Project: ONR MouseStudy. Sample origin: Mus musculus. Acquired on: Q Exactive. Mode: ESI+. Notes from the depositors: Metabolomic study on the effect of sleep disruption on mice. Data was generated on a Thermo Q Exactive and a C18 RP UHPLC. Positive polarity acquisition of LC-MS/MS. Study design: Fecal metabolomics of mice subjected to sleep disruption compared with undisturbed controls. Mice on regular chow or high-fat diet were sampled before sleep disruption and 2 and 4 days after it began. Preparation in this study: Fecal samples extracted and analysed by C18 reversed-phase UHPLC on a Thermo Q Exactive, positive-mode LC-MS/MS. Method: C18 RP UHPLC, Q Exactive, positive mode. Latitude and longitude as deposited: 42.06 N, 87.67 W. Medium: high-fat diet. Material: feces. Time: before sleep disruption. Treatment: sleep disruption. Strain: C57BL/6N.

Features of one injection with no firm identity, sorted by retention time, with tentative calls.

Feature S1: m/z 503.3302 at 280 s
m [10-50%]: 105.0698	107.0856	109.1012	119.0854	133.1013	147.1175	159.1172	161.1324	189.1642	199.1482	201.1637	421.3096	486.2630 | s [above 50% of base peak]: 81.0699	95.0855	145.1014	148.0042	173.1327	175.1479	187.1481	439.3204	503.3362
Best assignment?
Small ions: 173.1327 C13H17+, 161.1324 C12H17+, 159.1172 C12H15+, 147.1175 C11H15+, 145.1014 C11H13+, 133.1013 C10H13+, 119.0854 C9H11+, 109.1012 C8H13+, 107.0856 C8H11+, 105.0698 C8H9+, 95.0855 C7H11+, 81.0699 C6H9+. No confident formula. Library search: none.

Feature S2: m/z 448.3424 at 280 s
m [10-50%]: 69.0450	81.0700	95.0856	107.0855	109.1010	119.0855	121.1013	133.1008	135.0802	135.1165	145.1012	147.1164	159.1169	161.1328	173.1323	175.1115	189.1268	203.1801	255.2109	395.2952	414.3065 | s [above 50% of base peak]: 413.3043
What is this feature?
Best ion formula, uncertain: C27H46NO4+. (p = 0.87).
Assigned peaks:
m/z 81.0700 C6H9+
m/z 95.0856 C7H11+
m/z 107.0855 C8H11+
m/z 109.1010 C8H13+
m/z 119.0855 C9H11+
m/z 121.1013 C9H13+
m/z 133.1008 C10H13+
m/z 135.0802 C9H11O+
m/z 135.1165 C10H15+
m/z 145.1012 C11H13+
m/z 147.1164 C11H15+
m/z 159.1169 C12H15+
m/z 161.1328 C12H17+
m/z 173.1323 C13H17+
m/z 175.1115 C12H15O+
m/z 189.1268 C13H17O+
m/z 203.1801 C15H23+
m/z 255.2109 C19H27+
m/z 395.2952 C27H39O2+ (loss of 2 H2O + NH3)
m/z 413.3043 C27H41O3+ (loss of H2O + NH3)

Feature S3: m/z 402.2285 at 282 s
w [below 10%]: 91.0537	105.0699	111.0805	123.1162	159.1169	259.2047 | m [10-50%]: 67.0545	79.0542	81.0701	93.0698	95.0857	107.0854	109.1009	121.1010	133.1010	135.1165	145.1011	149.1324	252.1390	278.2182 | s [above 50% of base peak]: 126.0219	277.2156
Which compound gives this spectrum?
Tentatively the lipid FA 18:3;O amide of taurine (C20H35NO5S, [M+H]+). (p = 0.61).
Assigned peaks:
m/z 67.0545 C5H7+
m/z 79.0542 C6H7+
m/z 81.0701 C6H9+
m/z 91.0537 C7H7+
m/z 93.0698 C7H9+
m/z 95.0857 C7H11+
m/z 105.0699 C8H9+
m/z 107.0854 C8H11+
m/z 109.1009 C8H13+
m/z 111.0805 C7H11O+
m/z 121.1010 C9H13+
m/z 123.1162 C9H15+
m/z 126.0219 C2H8NO3S+
m/z 133.1010 C10H13+
m/z 135.1165 C10H15+
m/z 145.1011 C11H13+
m/z 149.1324 C11H17+
m/z 159.1169 C12H15+
m/z 252.1390 C17H18NO+
m/z 259.2047 C18H27O+
m/z 277.2156 C18H29O2+

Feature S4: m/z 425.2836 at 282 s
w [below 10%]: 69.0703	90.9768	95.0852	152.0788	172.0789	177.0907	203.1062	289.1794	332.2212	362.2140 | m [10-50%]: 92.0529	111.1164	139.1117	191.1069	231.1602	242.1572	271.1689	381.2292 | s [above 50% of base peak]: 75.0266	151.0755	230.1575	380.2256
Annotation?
Losses from the precursor: C2H7N to 380.2256. Small ions: 111.1164 C8H15+, 69.0703 C5H9+. Ranked ion formulas (unconfirmed): C23H41N2O3S+, score 0.32. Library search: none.

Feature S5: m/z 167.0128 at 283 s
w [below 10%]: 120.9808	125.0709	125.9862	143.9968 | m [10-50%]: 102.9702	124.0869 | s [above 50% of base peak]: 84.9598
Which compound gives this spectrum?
Reads as calcium adduct ion (CaC5H7N2O2+). (p = 0.89)

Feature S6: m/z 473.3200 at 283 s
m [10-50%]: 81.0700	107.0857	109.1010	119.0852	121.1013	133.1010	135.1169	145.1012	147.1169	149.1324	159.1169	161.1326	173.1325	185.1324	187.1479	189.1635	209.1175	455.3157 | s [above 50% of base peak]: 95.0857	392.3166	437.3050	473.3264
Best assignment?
Small ions: 173.1325 C13H17+, 161.1326 C12H17+, 159.1169 C12H15+, 149.1324 C11H17+, 147.1169 C11H15+, 145.1012 C11H13+, 135.1169 C10H15+, 133.1010 C10H13+, 121.1013 C9H13+, 119.0852 C9H11+, 109.1010 C8H13+, 107.0857 C8H11+, 95.0857 C7H11+, 81.0700 C6H9+. No confident formula. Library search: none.

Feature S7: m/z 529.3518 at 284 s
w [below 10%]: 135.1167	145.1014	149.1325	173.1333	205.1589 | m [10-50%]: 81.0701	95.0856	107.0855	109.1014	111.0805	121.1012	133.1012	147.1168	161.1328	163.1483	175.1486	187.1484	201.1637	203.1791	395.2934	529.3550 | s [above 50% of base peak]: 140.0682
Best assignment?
Small ions: 173.1333 C13H17+, 163.1483 C12H19+, 161.1328 C12H17+, 149.1325 C11H17+, 147.1168 C11H15+, 145.1014 C11H13+, 135.1167 C10H15+, 133.1012 C10H13+, 121.1012 C9H13+, 109.1014 C8H13+, 107.0855 C8H11+, 95.0856 C7H11+, 81.0701 C6H9+. No confident formula. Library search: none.

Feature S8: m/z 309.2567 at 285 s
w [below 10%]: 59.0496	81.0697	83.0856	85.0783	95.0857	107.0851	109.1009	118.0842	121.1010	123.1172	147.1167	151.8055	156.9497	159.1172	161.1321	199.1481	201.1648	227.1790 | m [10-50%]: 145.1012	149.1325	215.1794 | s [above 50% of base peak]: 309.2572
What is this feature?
Best ion formula, uncertain: C23H33+. (p = 0.58).
Assigned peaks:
m/z 81.0697 C6H9+
m/z 83.0856 C6H11+
m/z 95.0857 C7H11+
m/z 107.0851 C8H11+
m/z 109.1009 C8H13+
m/z 121.1010 C9H13+
m/z 123.1172 C9H15+
m/z 145.1012 C11H13+
m/z 147.1167 C11H15+
m/z 149.1325 C11H17+
m/z 159.1172 C12H15+
m/z 161.1321 C12H17+
m/z 199.1481 C15H19+
m/z 201.1648 C15H21+
m/z 215.1794 C16H23+ (loss of C7H10)
m/z 227.1790 C17H23+ (loss of C6H10)
m/z 309.2572 precursor

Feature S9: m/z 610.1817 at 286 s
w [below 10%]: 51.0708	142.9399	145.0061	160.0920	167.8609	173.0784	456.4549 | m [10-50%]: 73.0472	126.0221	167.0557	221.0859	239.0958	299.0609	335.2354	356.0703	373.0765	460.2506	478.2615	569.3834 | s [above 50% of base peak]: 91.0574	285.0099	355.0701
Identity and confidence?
Likely siloxane background ion. (p = 0.95)

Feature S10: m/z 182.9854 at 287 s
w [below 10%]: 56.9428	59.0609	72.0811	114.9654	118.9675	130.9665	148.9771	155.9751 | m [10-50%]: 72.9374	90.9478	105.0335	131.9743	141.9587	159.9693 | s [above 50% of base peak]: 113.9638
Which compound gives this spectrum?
Likely inorganic or metal-containing ion. (p = 0.80)

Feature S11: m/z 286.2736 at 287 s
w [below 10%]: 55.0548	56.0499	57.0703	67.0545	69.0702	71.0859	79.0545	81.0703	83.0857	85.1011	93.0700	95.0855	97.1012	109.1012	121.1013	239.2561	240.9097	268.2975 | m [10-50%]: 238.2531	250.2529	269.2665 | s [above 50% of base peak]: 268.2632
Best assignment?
Ion C17H36NO2+, likely [M+H]+ of C17H35NO2; structure open. (p = 0.96).
Assigned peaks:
m/z 56.0499 C3H6N+
m/z 57.0703 C4H9+
m/z 67.0545 C5H7+
m/z 69.0702 C5H9+
m/z 81.0703 C6H9+
m/z 83.0857 C6H11+
m/z 93.0700 C7H9+
m/z 95.0855 C7H11+
m/z 97.1012 C7H13+
m/z 238.2531 C16H32N+ (loss of CH4O2)
m/z 250.2529 C17H32N+ (loss of 2 H2O)
m/z 268.2632 C17H34NO+ (loss of H2O)

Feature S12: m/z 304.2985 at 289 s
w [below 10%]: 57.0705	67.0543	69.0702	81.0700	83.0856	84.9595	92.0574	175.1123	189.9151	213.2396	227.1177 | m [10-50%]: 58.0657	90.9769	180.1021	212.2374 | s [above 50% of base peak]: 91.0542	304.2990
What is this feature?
Likely Benzododecinium, CCCCCCCCCCCC[N+](C)(C)Cc1ccccc1 or a close isomer (C21H38N, [M]+). Class: Benzene and substituted derivatives. (p = 0.79).
Possible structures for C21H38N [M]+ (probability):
Benzododecinium, CCCCCCCCCCCC[N+](C)(C)Cc1ccccc1, p=0.79
something else, p=0.21
Assigned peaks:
m/z 58.0657 C3H8N+
m/z 69.0702 C5H9+
m/z 91.0542 C7H7+
m/z 212.2374 C14H30N+ (loss of C7H8)
m/z 304.2990 precursor

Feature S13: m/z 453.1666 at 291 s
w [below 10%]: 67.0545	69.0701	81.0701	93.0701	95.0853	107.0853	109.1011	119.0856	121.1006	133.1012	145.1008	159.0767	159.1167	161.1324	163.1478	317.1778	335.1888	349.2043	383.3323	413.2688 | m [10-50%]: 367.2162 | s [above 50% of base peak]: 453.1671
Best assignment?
Best ion formula, uncertain: C24H30KO6+.

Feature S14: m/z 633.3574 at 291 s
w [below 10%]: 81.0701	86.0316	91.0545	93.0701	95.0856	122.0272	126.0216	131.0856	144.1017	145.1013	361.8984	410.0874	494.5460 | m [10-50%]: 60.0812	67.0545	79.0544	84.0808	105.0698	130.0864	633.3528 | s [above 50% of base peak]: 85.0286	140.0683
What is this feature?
Small ions: 145.1013 C11H13+, 131.0856 C10H11+, 105.0698 C8H9+, 95.0856 C7H11+, 93.0701 C7H9+, 91.0545 C7H7+, 85.0286 C4H5O2+, 84.0808 C5H10N+, 81.0701 C6H9+, 79.0544 C6H7+, 67.0545 C5H7+, 60.0812 C3H10N+. Often a marker: 85.0286 (the acylcarnitine marker), 84.0808 (lysine or pipecolate immonium); isomers are possible. No confident formula. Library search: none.

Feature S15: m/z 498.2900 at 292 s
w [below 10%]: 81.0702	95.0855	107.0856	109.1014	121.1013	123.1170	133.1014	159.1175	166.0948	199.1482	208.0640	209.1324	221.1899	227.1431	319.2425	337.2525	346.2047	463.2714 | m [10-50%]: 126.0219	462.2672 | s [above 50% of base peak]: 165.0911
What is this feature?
Ion C26H44NO6S+, likely [M+H]+ of C26H43NO6S; structure open. Class: Prenol lipids. (p = 0.84).
Possible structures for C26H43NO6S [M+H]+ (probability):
Cc1c(C)c2c(c(C)c1O)CCC(C)(CCCC(C)CCCC(C)C(=O)NCCS(=O)(=O)O)O2 (in silico), p=0.15
something else, p=0.85
Assigned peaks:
m/z 81.0702 C6H9+
m/z 95.0855 C7H11+
m/z 109.1014 C8H13+
m/z 126.0219 C2H8NO3S+
m/z 165.0911 C10H13O2+
m/z 199.1482 C15H19+
m/z 208.0640 C7H14NO4S+
m/z 227.1431 C16H19O+
m/z 337.2525 C24H33O+
m/z 346.2047 C17H32NO4S+
m/z 462.2672 C26H40NO4S+ (loss of 2 H2O)
